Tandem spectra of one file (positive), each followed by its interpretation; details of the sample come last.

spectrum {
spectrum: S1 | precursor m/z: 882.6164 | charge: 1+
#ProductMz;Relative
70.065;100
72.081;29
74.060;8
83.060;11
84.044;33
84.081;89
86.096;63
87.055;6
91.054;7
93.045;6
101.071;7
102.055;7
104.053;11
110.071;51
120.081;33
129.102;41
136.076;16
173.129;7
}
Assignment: Low-mass fragments fit 173.129 C8H17N2O2+, 136.076 C8H10NO+, 129.102 C6H13N2O+, 120.081 C8H10N+, 110.071 C5H8N3+, 102.055 C4H8NO2+, 101.071 C4H9N2O+, 93.045 C5H5N2+, 91.054 C7H7+, 87.055 C3H7N2O+, 86.096 C5H12N+, 84.081 C5H10N+, 84.044 C4H6NO+, 83.060 C4H7N2+, 74.060 C3H8NO+, 72.081 C4H10N+, 70.065 C4H8N+. Commonly read as 136.076 (tyrosine immonium), 120.081 (phenylalanine immonium), 110.071 (histidine immonium), though other structures fit. tR 369 s.

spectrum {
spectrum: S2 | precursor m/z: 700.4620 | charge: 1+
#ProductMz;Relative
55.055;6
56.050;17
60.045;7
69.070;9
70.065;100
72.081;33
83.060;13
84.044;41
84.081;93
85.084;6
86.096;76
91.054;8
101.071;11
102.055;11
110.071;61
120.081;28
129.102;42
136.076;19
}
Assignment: Low-mass fragments fit 136.076 C8H10NO+, 129.102 C6H13N2O+, 120.081 C8H10N+, 110.071 C5H8N3+, 102.055 C4H8NO2+, 101.071 C4H9N2O+, 91.054 C7H7+, 86.096 C5H12N+, 84.081 C5H10N+, 84.044 C4H6NO+, 83.060 C4H7N2+, 72.081 C4H10N+, 70.065 C4H8N+, 69.070 C5H9+, 60.045 C2H6NO+, 56.050 C3H6N+, 55.055 C4H7+. Commonly read as 136.076 (tyrosine immonium), 120.081 (phenylalanine immonium), 110.071 (histidine immonium), though other structures fit. tR 368 s.

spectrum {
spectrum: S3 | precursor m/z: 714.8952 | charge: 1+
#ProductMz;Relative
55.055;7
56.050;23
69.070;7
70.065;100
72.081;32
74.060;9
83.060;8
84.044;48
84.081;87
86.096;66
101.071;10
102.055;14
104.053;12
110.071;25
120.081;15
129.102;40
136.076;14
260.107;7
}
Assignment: Low-mass fragments fit 136.076 C8H10NO+, 129.102 C6H13N2O+, 120.081 C8H10N+, 110.071 C5H8N3+, 102.055 C4H8NO2+, 101.071 C4H9N2O+, 86.096 C5H12N+, 84.081 C5H10N+, 84.044 C4H6NO+, 83.060 C4H7N2+, 74.060 C3H8NO+, 72.081 C4H10N+, 70.065 C4H8N+, 69.070 C5H9+, 56.050 C3H6N+, 55.055 C4H7+. Commonly read as 120.081 (phenylalanine immonium), 110.071 (histidine immonium), 86.096 (leucine or isoleucine immonium), though other structures fit. tR 377 s.

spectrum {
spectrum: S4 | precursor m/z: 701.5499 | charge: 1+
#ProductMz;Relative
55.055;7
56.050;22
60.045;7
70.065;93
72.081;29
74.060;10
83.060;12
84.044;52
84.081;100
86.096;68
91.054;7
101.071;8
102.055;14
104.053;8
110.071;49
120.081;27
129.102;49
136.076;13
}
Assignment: Low-mass fragments fit 136.076 C8H10NO+, 129.102 C6H13N2O+, 120.081 C8H10N+, 110.071 C5H8N3+, 102.055 C4H8NO2+, 101.071 C4H9N2O+, 91.054 C7H7+, 86.096 C5H12N+, 84.081 C5H10N+, 84.044 C4H6NO+, 83.060 C4H7N2+, 74.060 C3H8NO+, 72.081 C4H10N+, 70.065 C4H8N+, 60.045 C2H6NO+, 56.050 C3H6N+, 55.055 C4H7+. Commonly read as 120.081 (phenylalanine immonium), 110.071 (histidine immonium), 86.096 (leucine or isoleucine immonium), though other structures fit. tR 370 s.

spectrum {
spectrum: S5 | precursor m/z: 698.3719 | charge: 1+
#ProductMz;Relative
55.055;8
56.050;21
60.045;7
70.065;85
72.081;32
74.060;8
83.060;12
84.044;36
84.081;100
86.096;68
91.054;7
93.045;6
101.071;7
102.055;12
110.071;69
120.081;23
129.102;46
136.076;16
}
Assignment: Low-mass fragments fit 136.076 C8H10NO+, 129.102 C6H13N2O+, 120.081 C8H10N+, 110.071 C5H8N3+, 102.055 C4H8NO2+, 101.071 C4H9N2O+, 93.045 C5H5N2+, 91.054 C7H7+, 86.096 C5H12N+, 84.081 C5H10N+, 84.044 C4H6NO+, 83.060 C4H7N2+, 74.060 C3H8NO+, 72.081 C4H10N+, 70.065 C4H8N+, 60.045 C2H6NO+, 56.050 C3H6N+, 55.055 C4H7+. Commonly read as 136.076 (tyrosine immonium), 120.081 (phenylalanine immonium), 110.071 (histidine immonium), though other structures fit. tR 371 s.

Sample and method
Species: Mus musculus
Mass spectrometer: Q Exactive
Sample metadata: time: 89 days post infection; material: small intestine tissue; method: C8 reverse phase, positive mode, Q Exactive ddMS2; health: Chagas disease; setting: jejunum; treatment: Trypanosoma cruzi infection; distance from anus: 25 cm
Study: Mice GIMap Small-Intestine Positive
Accession: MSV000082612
